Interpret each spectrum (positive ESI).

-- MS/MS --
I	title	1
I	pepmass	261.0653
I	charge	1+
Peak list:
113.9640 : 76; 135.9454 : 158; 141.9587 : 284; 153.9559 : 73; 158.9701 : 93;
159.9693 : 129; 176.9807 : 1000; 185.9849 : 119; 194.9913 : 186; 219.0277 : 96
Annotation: Reads as iron adduct ion (FeC10H18N2ONa+). It comes off at 4.5 min.

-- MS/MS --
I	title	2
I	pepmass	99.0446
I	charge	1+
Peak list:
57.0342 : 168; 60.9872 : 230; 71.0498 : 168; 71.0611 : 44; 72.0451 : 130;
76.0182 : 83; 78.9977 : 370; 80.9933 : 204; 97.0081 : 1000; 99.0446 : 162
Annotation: Composition C5H7O2+; not identified further. A better scan would help confirm this. It comes off at 4.5 min.

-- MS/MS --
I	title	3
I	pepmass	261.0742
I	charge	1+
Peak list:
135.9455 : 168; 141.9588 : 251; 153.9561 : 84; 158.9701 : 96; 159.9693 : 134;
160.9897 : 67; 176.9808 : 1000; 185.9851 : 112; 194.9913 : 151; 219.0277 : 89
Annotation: Reads as iron adduct ion (FeC6H20N3O3Na+). It comes off at 4.5 min.

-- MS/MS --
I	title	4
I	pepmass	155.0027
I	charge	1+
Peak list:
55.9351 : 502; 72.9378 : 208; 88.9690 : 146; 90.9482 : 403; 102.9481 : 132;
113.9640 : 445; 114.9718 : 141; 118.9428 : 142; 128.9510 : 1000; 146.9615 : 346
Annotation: Likely inorganic or metal-containing ion. It comes off at 4.5 min.

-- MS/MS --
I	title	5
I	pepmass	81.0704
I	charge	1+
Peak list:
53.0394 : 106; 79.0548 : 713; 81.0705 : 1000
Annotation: Best ion formula, uncertain: C6H9+. It comes off at 4.5 min.

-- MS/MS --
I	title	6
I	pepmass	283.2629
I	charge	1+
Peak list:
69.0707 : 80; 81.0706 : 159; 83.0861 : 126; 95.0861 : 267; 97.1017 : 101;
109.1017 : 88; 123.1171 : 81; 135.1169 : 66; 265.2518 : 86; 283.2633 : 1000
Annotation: Ion C18H35O2+, likely [M+H]+ of C18H34O2; structure open. It comes off at 4.5 min.
Assigned peaks: 283.2633 C18H35O2+ precursor; 135.1169 C10H15+; 123.1171 C9H15+; 109.1017 C8H13+; 97.1017 C7H13+; 95.0861 C7H11+; 83.0861 C6H11+; 81.0706 C6H9+; 69.0707 C5H9+

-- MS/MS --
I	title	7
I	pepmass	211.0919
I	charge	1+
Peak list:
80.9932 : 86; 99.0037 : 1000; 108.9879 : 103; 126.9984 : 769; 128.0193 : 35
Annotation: Formula candidates: C8H20O2PS+, score 0.14. It comes off at 4.5 min.

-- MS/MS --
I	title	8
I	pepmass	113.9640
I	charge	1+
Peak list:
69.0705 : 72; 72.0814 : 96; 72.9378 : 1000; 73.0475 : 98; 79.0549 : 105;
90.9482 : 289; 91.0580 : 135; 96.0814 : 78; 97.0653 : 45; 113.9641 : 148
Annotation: Reads as iron adduct ion (FeC2H4NO+). It comes off at 4.5 min.

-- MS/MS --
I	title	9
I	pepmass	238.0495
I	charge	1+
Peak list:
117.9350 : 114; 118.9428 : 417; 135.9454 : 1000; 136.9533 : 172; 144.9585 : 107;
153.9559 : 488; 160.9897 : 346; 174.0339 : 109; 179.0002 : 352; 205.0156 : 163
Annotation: Likely inorganic or metal-containing ion. It comes off at 4.5 min.

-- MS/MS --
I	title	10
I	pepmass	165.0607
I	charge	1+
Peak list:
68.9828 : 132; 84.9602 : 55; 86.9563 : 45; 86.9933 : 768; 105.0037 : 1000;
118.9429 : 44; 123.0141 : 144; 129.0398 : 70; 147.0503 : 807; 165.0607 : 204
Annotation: Mass differences fit H2O to 147.0503, C3H6 to 123.0141. It comes off at 4.5 min.

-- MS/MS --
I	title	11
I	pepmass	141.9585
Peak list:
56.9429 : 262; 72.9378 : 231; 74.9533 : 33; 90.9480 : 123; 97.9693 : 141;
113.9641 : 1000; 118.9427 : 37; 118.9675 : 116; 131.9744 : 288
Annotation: Likely inorganic or metal-containing ion. It comes off at 4.5 min.

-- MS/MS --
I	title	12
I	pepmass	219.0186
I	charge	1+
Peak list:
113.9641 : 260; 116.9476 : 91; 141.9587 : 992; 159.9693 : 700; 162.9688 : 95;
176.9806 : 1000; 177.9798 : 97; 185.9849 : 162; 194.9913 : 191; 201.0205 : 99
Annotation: Likely inorganic or metal-containing ion. It comes off at 4.5 min.

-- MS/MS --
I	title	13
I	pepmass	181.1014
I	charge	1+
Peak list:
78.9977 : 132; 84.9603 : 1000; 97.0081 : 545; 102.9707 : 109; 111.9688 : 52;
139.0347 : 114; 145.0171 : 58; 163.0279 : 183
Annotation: Reads as calcium adduct ion (CaC8H17N2+). It comes off at 4.5 min.

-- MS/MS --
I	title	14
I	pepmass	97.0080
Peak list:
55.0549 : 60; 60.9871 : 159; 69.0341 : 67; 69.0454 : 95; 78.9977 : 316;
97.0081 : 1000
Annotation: Mass differences fit H2O to 78.9977, 2 H2O to 60.9871. It comes off at 4.5 min.

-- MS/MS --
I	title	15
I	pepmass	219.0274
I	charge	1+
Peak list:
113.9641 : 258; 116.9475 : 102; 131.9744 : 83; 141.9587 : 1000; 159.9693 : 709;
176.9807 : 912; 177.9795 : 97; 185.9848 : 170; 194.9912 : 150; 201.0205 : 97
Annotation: Likely inorganic or metal-containing ion. It comes off at 4.5 min.

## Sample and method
Acquired on: Q Exactive
Method: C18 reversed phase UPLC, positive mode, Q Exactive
Run type: blank
Study: Massive Cotton pos gutcontent faeces
